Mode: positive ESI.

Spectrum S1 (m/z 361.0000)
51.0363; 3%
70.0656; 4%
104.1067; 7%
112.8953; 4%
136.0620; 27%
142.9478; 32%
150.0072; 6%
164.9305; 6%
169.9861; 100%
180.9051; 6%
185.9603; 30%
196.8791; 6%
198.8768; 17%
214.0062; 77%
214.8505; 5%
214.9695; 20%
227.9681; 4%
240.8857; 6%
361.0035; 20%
Low-mass fragments fit 136.0620 C5H6N5+, 104.1067 C5H14NO+. Possible markers: 136.0620 (protonated adenine). No confident formula. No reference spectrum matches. RT = 0.3 min

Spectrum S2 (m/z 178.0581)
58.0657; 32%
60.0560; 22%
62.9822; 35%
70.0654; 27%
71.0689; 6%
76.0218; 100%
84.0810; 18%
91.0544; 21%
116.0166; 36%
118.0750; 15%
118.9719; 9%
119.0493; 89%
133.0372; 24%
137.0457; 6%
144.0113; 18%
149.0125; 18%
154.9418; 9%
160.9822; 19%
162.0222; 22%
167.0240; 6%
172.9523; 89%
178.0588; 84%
Ion formula probably C6H9N3NaO2+. RT = 0.3 min

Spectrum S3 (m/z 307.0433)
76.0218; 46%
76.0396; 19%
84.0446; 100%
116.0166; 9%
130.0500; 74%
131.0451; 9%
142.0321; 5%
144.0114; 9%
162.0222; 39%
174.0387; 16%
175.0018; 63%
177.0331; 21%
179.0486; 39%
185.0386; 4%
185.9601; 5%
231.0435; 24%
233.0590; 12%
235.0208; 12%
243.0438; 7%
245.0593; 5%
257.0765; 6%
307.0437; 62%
Neutral losses: C5H8O4 to 175.0018. Low-mass fragments fit 130.0500 C5H8NO3+, 84.0446 C4H6NO+, 76.0396 C2H6NO2+. Possible markers: 84.0446 (glutamate or glutamine fragment). No confident formula. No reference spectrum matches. RT = 0.3 min

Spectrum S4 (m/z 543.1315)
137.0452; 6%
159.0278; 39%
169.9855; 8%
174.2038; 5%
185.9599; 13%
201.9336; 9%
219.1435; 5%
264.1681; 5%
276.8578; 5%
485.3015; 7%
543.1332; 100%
Ion formula C21H28NaO15+; adduct and structure open. This scan alone may not settle the call. RT = 0.3 min

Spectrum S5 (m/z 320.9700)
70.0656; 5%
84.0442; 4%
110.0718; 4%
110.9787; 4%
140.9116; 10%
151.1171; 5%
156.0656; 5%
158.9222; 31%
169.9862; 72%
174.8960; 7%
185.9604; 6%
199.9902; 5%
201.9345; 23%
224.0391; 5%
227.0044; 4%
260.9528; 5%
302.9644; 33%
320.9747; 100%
Reads as inorganic or metal-containing ion. RT = 0.3 min

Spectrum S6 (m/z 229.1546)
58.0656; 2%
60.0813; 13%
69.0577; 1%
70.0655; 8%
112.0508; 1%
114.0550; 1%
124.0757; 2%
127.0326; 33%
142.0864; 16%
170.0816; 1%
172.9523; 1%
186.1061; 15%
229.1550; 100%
Ion formula C11H21N2O3+; adduct and structure open. This scan alone may not settle the call. RT = 0.3 min

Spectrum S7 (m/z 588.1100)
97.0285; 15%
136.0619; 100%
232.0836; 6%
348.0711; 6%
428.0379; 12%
[M+H]+ of C17H27N5O14P2; probably CCOC1OC(COP(=O)(O)OP(=O)(O)OCC2OC(n3cnc4c(N)ncnc43)C(O)C2O)C(O)C1O or a near isomer. Class: Purine nucleotides. RT = 0.3 min.
Candidates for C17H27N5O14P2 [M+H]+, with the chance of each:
CCOC1OC(COP(=O)(O)OP(=O)(O)OCC2OC(n3cnc4c(N)ncnc43)C(O)C2O)C(O)C1O, p=0.70
something else, p=0.30
Fragment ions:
232.0836: C10H10N5O2+
136.0619: C5H6N5+
97.0285: C5H5O2+

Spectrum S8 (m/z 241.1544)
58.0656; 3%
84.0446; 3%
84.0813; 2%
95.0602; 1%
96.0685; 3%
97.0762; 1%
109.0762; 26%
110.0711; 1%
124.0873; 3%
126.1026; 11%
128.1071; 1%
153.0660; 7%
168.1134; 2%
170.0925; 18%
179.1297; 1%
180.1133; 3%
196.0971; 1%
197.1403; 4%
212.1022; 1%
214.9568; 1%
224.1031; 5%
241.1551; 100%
Ion formula C12H21N2O3+; adduct and structure open. This scan alone may not settle the call. RT = 0.3 min

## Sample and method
Organism or sample type: Mus musculus
MS platform: Q Exactive
Study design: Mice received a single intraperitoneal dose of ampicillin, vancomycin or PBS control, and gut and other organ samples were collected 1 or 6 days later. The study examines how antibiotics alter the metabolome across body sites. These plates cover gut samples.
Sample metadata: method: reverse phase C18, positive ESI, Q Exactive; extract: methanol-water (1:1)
Dataset: ABX 3D Mouse Plates 1-16
Keywords: 3DMouse
MassIVE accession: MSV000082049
